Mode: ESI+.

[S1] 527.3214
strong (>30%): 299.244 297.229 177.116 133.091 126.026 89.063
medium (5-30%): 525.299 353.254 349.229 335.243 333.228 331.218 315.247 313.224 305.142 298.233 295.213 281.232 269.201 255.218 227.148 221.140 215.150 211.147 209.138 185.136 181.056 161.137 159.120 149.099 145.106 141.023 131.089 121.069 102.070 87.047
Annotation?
Unassigned. Observed at 4.0 min.

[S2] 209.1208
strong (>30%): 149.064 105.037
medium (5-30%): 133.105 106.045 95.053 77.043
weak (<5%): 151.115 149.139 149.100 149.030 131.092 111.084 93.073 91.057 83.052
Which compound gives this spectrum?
Ranked ion formulas (unconfirmed): C9H21O3S+, score 0.58. If right, neutral C9H20O3S, [M+H]+. Assuming C9H21O3S+: assigned ions: 149.064 C6H13O2S+, 133.105 C7H17S+, 105.037 C4H9OS+, 77.043 C3H9S+. Observed at 4.0 min.

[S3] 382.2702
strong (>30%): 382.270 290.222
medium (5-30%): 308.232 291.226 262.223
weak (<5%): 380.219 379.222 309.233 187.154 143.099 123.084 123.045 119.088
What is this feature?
Ranked ion formulas (unconfirmed): C20H36N3O4+, score 0.30. Observed at 4.1 min.

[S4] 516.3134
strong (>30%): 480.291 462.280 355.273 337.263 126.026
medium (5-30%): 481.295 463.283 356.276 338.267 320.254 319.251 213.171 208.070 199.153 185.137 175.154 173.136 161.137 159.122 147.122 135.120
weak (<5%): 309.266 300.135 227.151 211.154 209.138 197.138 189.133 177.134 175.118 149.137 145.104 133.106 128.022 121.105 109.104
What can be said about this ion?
Precursor loses 2 H2O to 480.291, 3 H2O to 462.280. Observed at 4.2 min.

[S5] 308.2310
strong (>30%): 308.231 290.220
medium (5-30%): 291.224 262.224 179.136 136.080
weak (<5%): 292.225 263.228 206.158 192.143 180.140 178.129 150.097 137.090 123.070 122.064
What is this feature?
Precursor loses H2O to 290.220, CH2O2 to 262.224. Observed at 4.2 min.

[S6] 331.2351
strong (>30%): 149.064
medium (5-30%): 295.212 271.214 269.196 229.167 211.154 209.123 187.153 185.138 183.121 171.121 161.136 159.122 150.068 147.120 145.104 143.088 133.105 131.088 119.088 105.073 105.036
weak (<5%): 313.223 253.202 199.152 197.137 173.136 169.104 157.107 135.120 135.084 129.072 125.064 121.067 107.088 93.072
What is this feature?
Tentative composition C17H32NO5+. What was isolated is the M+1 isotope of that ion. Observed at 4.4 min.

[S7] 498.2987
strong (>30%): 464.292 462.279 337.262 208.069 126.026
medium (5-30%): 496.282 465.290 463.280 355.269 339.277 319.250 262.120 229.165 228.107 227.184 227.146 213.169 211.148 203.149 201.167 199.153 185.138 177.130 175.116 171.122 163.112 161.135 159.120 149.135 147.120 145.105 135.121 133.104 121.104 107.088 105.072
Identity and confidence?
Tentative composition C27H45O6S+. What was isolated is the M+1 isotope of that ion. Confidence 0.71. Observed at 4.4 min.

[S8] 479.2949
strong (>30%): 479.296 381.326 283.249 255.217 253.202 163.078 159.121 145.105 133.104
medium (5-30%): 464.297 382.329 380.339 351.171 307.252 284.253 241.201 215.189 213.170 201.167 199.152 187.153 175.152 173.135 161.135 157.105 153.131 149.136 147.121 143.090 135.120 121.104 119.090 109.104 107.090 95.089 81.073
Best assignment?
Ranked ion formulas (unconfirmed): C26H43N2O4S+, score 0.19. Observed at 4.5 min.

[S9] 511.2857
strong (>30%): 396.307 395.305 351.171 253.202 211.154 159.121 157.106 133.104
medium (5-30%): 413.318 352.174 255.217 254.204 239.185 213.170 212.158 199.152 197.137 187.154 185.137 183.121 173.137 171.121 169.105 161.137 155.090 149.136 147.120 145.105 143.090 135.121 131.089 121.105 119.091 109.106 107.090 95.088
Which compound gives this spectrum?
Low-mass fragments fit 95.088 C7H11+. Ranked ion formulas (unconfirmed): C26H43N2O6S+, score 0.22. Observed at 4.5 min.

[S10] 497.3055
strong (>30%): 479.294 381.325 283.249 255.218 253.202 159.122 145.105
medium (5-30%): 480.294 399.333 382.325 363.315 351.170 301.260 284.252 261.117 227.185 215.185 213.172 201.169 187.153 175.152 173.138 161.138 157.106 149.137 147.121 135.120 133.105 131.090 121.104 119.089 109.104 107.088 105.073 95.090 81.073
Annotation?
Precursor loses H2O to 479.294, H3PO4 to 399.333. Observed at 4.5 min.

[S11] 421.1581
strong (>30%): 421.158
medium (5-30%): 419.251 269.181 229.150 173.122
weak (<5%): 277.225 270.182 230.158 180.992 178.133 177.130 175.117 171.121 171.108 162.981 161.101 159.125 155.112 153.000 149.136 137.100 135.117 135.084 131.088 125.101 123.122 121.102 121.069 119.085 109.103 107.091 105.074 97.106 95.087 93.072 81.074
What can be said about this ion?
Low-mass fragments fit 121.102 C9H13+, 109.103 C8H13+, 95.087 C7H11+. Observed at 4.5 min.

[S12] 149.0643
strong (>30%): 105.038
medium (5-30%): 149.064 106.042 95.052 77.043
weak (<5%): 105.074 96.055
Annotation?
Ranked ion formulas (unconfirmed): C6H13O2S+, score 0.18. Observed at 4.6 min.

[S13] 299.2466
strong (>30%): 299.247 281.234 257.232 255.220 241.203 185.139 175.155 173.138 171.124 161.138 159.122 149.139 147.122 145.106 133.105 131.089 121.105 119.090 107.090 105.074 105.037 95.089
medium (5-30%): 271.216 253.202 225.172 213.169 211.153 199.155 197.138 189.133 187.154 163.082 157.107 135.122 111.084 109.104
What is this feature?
Precursor loses H2O to 281.234, C2H4 to 271.216. Low-mass fragments fit 149.139 C5H17N4O+. Observed at 4.6 min.

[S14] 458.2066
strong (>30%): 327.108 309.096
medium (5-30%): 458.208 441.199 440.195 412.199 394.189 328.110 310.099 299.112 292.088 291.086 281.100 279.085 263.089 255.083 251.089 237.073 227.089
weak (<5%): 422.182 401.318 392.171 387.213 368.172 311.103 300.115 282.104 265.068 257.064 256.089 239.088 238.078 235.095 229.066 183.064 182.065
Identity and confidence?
Precursor loses H2O to 440.195. Observed at 4.7 min.

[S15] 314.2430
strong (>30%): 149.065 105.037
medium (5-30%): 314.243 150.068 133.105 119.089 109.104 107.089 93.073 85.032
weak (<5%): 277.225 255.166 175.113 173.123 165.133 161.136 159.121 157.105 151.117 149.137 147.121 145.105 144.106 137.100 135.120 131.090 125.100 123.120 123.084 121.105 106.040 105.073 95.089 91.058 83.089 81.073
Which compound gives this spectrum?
Tentative composition C18H33O4+. What was isolated is the M+1 isotope of that ion. Observed at 4.7 min.

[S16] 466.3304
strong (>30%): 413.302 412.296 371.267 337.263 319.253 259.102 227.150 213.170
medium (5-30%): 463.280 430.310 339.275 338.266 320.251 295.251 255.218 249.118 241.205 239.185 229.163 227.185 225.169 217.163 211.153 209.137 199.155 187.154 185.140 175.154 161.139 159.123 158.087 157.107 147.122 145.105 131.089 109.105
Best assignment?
Precursor loses 2 H2O to 430.310, 3 H2O to 412.296. Observed at 4.8 min.

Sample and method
Organism or sample type: Homo sapiens
Instrument: maXis
Preparation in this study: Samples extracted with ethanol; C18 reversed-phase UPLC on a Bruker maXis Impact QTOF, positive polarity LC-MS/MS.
Method: C18 RP-UPLC maXis Impact positive mode
Material: feces
Clinical group: healthy late preterm infant
Accession: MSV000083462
